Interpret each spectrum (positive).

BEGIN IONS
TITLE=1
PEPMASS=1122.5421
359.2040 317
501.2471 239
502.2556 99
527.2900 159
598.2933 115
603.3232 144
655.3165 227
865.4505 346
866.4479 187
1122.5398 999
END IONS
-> No confident formula. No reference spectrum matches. tR 9.6 min.

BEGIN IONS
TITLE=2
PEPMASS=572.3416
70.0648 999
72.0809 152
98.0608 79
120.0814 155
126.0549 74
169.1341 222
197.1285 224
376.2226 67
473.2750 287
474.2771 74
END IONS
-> [M+H]+ of C30H45N5O6; a weak lead is CC(C)CC(NC(=O)C(Cc1ccccc1)NC(=O)C1CCCN1C(=O)C1CCCN1C(=O)C(N)C(C)C)C(=O)O or something close to it. Likely class: Polypeptides. tR 9.6 min.
Structure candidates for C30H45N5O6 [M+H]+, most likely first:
- CC(C)CC(NC(=O)C(Cc1ccccc1)NC(=O)C1CCCN1C(=O)C1CCCN1C(=O)C(N)C(C)C)C(=O)O (24%)
- CCC(C)C(NC(=O)C(Cc1ccccc1)NC(=O)C1CCCN1C(=O)C1CCCN1C(=O)C(N)C(C)C)C(=O)O (in silico) (6%)
- not listed (70%)
Peak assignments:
- 473.2750 = C25H37N4O5+
- 376.2226 = C20H30N3O4+
- 197.1285 = C10H17N2O2+
- 169.1341 = C9H17N2O+
- 126.0549 = C6H8NO2+
- 120.0814 = C8H10N+
- 98.0608 = C5H8NO+
- 72.0809 = C4H10N+
- 70.0648 = C4H8N+

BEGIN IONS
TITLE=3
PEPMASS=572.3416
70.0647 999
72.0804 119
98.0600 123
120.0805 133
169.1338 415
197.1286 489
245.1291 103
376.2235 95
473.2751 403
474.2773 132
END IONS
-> [M+H]+ of C30H45N5O6; a weak lead is CC(C)CC(NC(=O)C(Cc1ccccc1)NC(=O)C1CCCN1C(=O)C1CCCN1C(=O)C(N)C(C)C)C(=O)O or something close to it. Likely class: Polypeptides. tR 9.6 min.
Structure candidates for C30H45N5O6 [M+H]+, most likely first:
- CC(C)CC(NC(=O)C(Cc1ccccc1)NC(=O)C1CCCN1C(=O)C1CCCN1C(=O)C(N)C(C)C)C(=O)O (60%)
- not listed (40%)
Peak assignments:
- 473.2751 = C25H37N4O5+
- 376.2235 = C20H30N3O4+
- 245.1291 = C14H17N2O2+
- 197.1286 = C10H17N2O2+
- 169.1338 = C9H17N2O+
- 120.0805 = C8H10N+
- 98.0600 = C5H8NO+
- 72.0804 = C4H10N+
- 70.0647 = C4H8N+

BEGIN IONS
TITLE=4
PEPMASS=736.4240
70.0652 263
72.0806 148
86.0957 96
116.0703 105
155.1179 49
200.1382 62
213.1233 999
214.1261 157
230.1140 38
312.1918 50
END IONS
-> Small ions: 116.0703 C5H10NO2+, 72.0806 C4H10N+, 70.0652 C4H8N+. Commonly read as 70.0652 (proline immonium), though other structures fit. No confident formula. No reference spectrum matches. tR 9.6 min.

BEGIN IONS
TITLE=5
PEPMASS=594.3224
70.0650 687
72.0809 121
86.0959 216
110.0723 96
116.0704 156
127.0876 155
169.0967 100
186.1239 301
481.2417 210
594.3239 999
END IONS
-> Small ions: 169.0967 C8H13N2O2+, 116.0704 C5H10NO2+, 86.0959 C5H12N+, 72.0809 C4H10N+, 70.0650 C4H8N+. Commonly read as 86.0959 (leucine or isoleucine immonium), 70.0650 (proline immonium), though other structures fit. No confident formula. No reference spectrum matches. tR 9.6 min.

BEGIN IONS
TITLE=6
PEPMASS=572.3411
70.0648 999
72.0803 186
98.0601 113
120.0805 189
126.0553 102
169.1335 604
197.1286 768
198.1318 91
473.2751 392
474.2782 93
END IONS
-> [M+H]+ of C30H45N5O6; a weak lead is CC(C)CC(NC(=O)C(Cc1ccccc1)NC(=O)C1CCCN1C(=O)C1CCCN1C(=O)C(N)C(C)C)C(=O)O or something close to it. Likely class: Polypeptides. tR 9.6 min.
Structure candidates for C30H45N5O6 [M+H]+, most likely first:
- CC(C)CC(NC(=O)C(Cc1ccccc1)NC(=O)C1CCCN1C(=O)C1CCCN1C(=O)C(N)C(C)C)C(=O)O (61%)
- not listed (39%)
Peak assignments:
- 473.2751 = C25H37N4O5+
- 197.1286 = C10H17N2O2+
- 169.1335 = C9H17N2O+
- 126.0553 = C6H8NO2+
- 120.0805 = C8H10N+
- 98.0601 = C5H8NO+
- 72.0803 = C4H10N+
- 70.0648 = C4H8N+

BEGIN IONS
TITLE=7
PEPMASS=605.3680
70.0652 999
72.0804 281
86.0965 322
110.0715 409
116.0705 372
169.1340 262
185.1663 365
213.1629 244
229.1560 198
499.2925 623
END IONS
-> Small ions: 169.1340 C9H17N2O+, 116.0705 C5H10NO2+, 110.0715 C5H8N3+, 86.0965 C5H12N+, 72.0804 C4H10N+, 70.0652 C4H8N+. Commonly read as 110.0715 (histidine immonium), 86.0965 (leucine or isoleucine immonium), 70.0652 (proline immonium), though other structures fit. No confident formula. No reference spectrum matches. tR 9.6 min.

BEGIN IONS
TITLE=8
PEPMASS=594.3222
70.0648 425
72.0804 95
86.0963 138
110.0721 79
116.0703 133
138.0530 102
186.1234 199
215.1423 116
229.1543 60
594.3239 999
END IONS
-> Small ions: 116.0703 C5H10NO2+, 86.0963 C5H12N+, 72.0804 C4H10N+, 70.0648 C4H8N+. Commonly read as 86.0963 (leucine or isoleucine immonium), 70.0648 (proline immonium), though other structures fit. No confident formula. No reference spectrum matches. tR 9.6 min.

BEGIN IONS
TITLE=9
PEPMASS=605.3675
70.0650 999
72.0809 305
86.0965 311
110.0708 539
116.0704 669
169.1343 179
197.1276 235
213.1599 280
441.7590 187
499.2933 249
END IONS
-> Small ions: 116.0704 C5H10NO2+, 110.0708 C5H8N3+, 86.0965 C5H12N+, 72.0809 C4H10N+, 70.0650 C4H8N+. Commonly read as 110.0708 (histidine immonium), 86.0965 (leucine or isoleucine immonium), 70.0650 (proline immonium), though other structures fit. No confident formula. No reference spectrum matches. tR 9.6 min.

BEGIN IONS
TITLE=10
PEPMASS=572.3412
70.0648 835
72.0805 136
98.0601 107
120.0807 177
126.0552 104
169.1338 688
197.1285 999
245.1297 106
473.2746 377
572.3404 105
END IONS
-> [M+H]+ of C30H45N5O6; a weak lead is CC(C)CC(NC(=O)C(Cc1ccccc1)NC(=O)C1CCCN1C(=O)C1CCCN1C(=O)C(N)C(C)C)C(=O)O or something close to it. Likely class: Polypeptides. tR 9.6 min.
Structure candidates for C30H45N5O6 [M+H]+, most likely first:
- CC(C)CC(NC(=O)C(Cc1ccccc1)NC(=O)C1CCCN1C(=O)C1CCCN1C(=O)C(N)C(C)C)C(=O)O (61%)
- not listed (39%)
Peak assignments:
- 572.3404 = C30H46N5O6+ precursor
- 473.2746 = C25H37N4O5+
- 197.1285 = C10H17N2O2+
- 169.1338 = C9H17N2O+
- 126.0552 = C6H8NO2+
- 120.0807 = C8H10N+
- 98.0601 = C5H8NO+
- 72.0805 = C4H10N+
- 70.0648 = C4H8N+

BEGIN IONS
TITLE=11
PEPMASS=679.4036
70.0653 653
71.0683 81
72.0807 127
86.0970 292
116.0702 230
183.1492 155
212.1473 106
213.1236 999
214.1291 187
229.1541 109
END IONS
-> Small ions: 116.0702 C5H10NO2+, 72.0807 C4H10N+, 70.0653 C4H8N+. Commonly read as 70.0653 (proline immonium), though other structures fit. No confident formula. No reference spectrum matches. tR 9.6 min.

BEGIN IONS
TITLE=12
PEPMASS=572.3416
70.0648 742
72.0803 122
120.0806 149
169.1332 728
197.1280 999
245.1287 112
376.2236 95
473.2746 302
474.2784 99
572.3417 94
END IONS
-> [M+H]+ of C30H45N5O6; a weak lead is CC(C)CC(NC(=O)C(Cc1ccccc1)NC(=O)C1CCCN1C(=O)C1CCCN1C(=O)C(N)C(C)C)C(=O)O or something close to it. Likely class: Polypeptides. tR 9.7 min.
Structure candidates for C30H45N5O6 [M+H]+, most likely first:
- CC(C)CC(NC(=O)C(Cc1ccccc1)NC(=O)C1CCCN1C(=O)C1CCCN1C(=O)C(N)C(C)C)C(=O)O (61%)
- not listed (39%)
Peak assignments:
- 572.3417 = C30H46N5O6+ precursor
- 473.2746 = C25H37N4O5+
- 376.2236 = C20H30N3O4+
- 245.1287 = C14H17N2O2+
- 197.1280 = C10H17N2O2+
- 169.1332 = C9H17N2O+
- 120.0806 = C8H10N+
- 72.0803 = C4H10N+
- 70.0648 = C4H8N+

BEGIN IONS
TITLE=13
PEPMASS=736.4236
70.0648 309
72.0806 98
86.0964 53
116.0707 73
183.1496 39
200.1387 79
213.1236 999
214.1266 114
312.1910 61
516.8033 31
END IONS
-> Small ions: 116.0707 C5H10NO2+, 86.0964 C5H12N+, 72.0806 C4H10N+, 70.0648 C4H8N+. Commonly read as 70.0648 (proline immonium), though other structures fit. No confident formula. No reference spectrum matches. tR 9.7 min.

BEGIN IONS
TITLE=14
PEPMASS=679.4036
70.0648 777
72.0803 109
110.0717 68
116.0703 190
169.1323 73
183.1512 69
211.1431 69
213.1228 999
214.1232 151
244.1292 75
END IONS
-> Small ions: 116.0703 C5H10NO2+, 110.0717 C5H8N3+, 72.0803 C4H10N+, 70.0648 C4H8N+. Commonly read as 70.0648 (proline immonium), though other structures fit. No confident formula. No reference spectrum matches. tR 9.7 min.

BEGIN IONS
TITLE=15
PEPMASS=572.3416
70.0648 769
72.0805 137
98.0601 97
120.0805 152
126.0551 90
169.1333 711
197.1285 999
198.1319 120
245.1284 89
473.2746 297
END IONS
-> [M+H]+ of C30H45N5O6; a weak lead is CC(C)CC(NC(=O)C(Cc1ccccc1)NC(=O)C1CCCN1C(=O)C1CCCN1C(=O)C(N)C(C)C)C(=O)O or something close to it. Likely class: Polypeptides. tR 9.7 min.
Structure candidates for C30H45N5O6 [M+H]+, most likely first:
- CC(C)CC(NC(=O)C(Cc1ccccc1)NC(=O)C1CCCN1C(=O)C1CCCN1C(=O)C(N)C(C)C)C(=O)O (60%)
- not listed (40%)
Peak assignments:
- 473.2746 = C25H37N4O5+
- 245.1284 = C14H17N2O2+
- 197.1285 = C10H17N2O2+
- 169.1333 = C9H17N2O+
- 126.0551 = C6H8NO2+
- 120.0805 = C8H10N+
- 98.0601 = C5H8NO+
- 72.0805 = C4H10N+
- 70.0648 = C4H8N+

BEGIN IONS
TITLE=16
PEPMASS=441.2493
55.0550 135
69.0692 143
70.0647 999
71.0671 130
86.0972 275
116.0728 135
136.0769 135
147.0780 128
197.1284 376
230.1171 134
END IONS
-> Best ion formula, uncertain: C24H33N4O4+. tR 9.7 min.
Peak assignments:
- 230.1171 = C14H16NO2+
- 197.1284 = C10H17N2O2+
- 86.0972 = C5H12N+
- 70.0647 = C4H8N+
- 69.0692 = C5H9+
- 55.0550 = C4H7+

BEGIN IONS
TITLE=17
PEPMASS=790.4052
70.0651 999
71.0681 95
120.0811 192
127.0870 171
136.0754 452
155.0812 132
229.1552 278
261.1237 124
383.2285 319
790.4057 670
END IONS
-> Small ions: 155.0812 C7H11N2O2+, 136.0754 C8H10NO+, 127.0870 C6H11N2O+, 120.0811 C8H10N+, 70.0651 C4H8N+. Commonly read as 136.0754 (tyrosine immonium), 120.0811 (phenylalanine immonium), 70.0651 (proline immonium), though other structures fit. No confident formula. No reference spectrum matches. tR 9.7 min.

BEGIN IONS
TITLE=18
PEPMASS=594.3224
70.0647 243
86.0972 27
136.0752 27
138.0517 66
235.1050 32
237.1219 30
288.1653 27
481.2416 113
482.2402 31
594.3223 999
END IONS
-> Small ions: 136.0752 C8H10NO+, 70.0647 C4H8N+. Commonly read as 70.0647 (proline immonium), though other structures fit. No confident formula. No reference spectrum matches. tR 9.7 min.

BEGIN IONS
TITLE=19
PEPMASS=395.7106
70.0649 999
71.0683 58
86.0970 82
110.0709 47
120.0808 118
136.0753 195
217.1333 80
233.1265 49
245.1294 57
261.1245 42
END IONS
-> Small ions: 136.0753 C8H10NO+, 120.0808 C8H10N+, 70.0649 C4H8N+. Commonly read as 136.0753 (tyrosine immonium), 70.0649 (proline immonium), though other structures fit. No confident formula. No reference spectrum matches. tR 9.7 min.

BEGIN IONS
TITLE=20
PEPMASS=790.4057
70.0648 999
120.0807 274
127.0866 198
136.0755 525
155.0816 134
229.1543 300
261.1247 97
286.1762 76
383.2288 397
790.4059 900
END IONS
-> Small ions: 155.0816 C7H11N2O2+, 136.0755 C8H10NO+, 127.0866 C6H11N2O+, 120.0807 C8H10N+, 70.0648 C4H8N+. Commonly read as 136.0755 (tyrosine immonium), 120.0807 (phenylalanine immonium), 70.0648 (proline immonium), though other structures fit. No confident formula. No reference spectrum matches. tR 9.7 min.

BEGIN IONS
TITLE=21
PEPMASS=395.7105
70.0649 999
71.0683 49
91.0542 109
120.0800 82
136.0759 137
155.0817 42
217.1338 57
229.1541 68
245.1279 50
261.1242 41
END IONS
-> Small ions: 136.0759 C8H10NO+, 91.0542 C7H7+, 70.0649 C4H8N+. Commonly read as 70.0649 (proline immonium), though other structures fit. No confident formula. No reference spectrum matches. tR 9.7 min.

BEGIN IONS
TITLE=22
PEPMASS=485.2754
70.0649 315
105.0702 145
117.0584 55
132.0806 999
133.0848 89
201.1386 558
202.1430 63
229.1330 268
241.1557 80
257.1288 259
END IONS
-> Ion C26H37N4O5+, likely [M+H]+ of C26H36N4O5; structure open. Likely class: Carboxylic acids and derivatives. tR 9.7 min.
Peak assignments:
- 257.1288 = C15H17N2O2+
- 229.1330 = C14H17N2O+
- 201.1386 = C13H17N2+
- 132.0806 = C9H10N+
- 105.0702 = C8H9+
- 70.0649 = C4H8N+

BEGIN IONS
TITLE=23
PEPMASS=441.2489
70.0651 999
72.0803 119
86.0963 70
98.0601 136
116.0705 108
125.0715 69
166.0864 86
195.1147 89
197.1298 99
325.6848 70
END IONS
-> Best ion formula, uncertain: C24H33N4O4+. tR 9.7 min.
Peak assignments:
- 166.0864 = C9H12NO2+
- 125.0715 = C6H9N2O+
- 116.0705 = C5H10NO2+
- 98.0601 = C5H8NO+
- 86.0963 = C5H12N+
- 72.0803 = C4H10N+
- 70.0651 = C4H8N+

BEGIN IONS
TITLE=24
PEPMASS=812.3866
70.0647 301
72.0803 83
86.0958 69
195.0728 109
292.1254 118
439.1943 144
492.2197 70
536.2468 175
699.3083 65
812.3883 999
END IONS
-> Small ions: 72.0803 C4H10N+, 70.0647 C4H8N+. Commonly read as 70.0647 (proline immonium), though other structures fit. No confident formula. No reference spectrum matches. tR 9.7 min.

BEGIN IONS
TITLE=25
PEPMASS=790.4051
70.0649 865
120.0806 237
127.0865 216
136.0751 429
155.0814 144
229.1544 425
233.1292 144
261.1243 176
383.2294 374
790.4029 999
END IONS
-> Small ions: 155.0814 C7H11N2O2+, 127.0865 C6H11N2O+, 120.0806 C8H10N+, 70.0649 C4H8N+. Commonly read as 120.0806 (phenylalanine immonium), 70.0649 (proline immonium), though other structures fit. No confident formula. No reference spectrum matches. tR 9.7 min.

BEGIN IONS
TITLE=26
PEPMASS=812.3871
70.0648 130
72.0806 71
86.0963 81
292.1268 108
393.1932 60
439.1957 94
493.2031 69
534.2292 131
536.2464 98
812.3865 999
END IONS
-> Small ions: 86.0963 C5H12N+, 72.0806 C4H10N+, 70.0648 C4H8N+. Commonly read as 86.0963 (leucine or isoleucine immonium), 70.0648 (proline immonium), though other structures fit. No confident formula. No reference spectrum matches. tR 9.7 min.

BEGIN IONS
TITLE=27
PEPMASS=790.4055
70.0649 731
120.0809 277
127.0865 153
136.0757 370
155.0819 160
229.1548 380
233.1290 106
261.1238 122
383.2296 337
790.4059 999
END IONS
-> Small ions: 155.0819 C7H11N2O2+, 136.0757 C8H10NO+, 127.0865 C6H11N2O+, 120.0809 C8H10N+, 70.0649 C4H8N+. Commonly read as 136.0757 (tyrosine immonium), 120.0809 (phenylalanine immonium), 70.0649 (proline immonium), though other structures fit. No confident formula. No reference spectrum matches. tR 9.7 min.

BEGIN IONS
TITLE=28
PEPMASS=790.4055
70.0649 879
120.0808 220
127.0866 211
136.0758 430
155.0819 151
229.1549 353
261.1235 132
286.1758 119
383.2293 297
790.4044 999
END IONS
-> Small ions: 155.0819 C7H11N2O2+, 136.0758 C8H10NO+, 127.0866 C6H11N2O+, 120.0808 C8H10N+, 70.0649 C4H8N+. Commonly read as 136.0758 (tyrosine immonium), 120.0808 (phenylalanine immonium), 70.0649 (proline immonium), though other structures fit. No confident formula. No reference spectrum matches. tR 9.7 min.

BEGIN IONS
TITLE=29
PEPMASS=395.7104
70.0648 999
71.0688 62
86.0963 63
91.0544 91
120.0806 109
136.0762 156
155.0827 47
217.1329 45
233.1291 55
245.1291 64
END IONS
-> Small ions: 136.0762 C8H10NO+, 120.0806 C8H10N+, 91.0544 C7H7+, 86.0963 C5H12N+, 70.0648 C4H8N+. Commonly read as 136.0762 (tyrosine immonium), 70.0648 (proline immonium), though other structures fit. No confident formula. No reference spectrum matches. tR 9.7 min.

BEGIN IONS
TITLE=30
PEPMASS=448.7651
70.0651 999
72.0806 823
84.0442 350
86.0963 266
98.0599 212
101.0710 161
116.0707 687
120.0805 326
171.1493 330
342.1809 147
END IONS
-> Small ions: 171.1493 C9H19N2O+, 120.0805 C8H10N+, 116.0707 C5H10NO2+, 101.0710 C4H9N2O+, 98.0599 C5H8NO+, 86.0963 C5H12N+, 84.0442 C4H6NO+, 72.0806 C4H10N+, 70.0651 C4H8N+. Commonly read as 120.0805 (phenylalanine immonium), 86.0963 (leucine or isoleucine immonium), 84.0442 (glutamate or glutamine fragment), though other structures fit. No confident formula. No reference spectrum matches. tR 9.7 min.

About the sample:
Organism: Pseudomonas aeruginosa
Mass spectrometer: timsTOF Pro
Material: bacterial cell pellet
Time: grown to OD600 about 2
Extract: methanol
Medium: LB medium
Strain: isolate CH4681
Method: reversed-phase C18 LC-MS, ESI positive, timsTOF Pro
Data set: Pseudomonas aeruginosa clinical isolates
Tags: Pseudomonas aeruginosa
Accession: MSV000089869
